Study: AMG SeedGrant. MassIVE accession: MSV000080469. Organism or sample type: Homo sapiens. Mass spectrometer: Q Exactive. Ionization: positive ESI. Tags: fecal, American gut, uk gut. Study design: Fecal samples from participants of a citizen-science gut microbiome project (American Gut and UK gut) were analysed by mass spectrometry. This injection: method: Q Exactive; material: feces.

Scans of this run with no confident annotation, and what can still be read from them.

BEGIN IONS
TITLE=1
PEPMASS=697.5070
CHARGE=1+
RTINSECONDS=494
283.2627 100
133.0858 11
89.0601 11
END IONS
Small ions: 133.0858 C6H13O3+, 89.0601 C4H9O2+.

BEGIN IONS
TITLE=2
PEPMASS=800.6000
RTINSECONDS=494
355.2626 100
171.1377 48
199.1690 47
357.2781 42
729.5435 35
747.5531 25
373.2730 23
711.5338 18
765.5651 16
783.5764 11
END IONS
Small ions: 171.1377 C10H19O2+.

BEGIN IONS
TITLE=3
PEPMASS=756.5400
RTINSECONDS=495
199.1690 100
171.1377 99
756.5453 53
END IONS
Small ions: 171.1377 C10H19O2+.
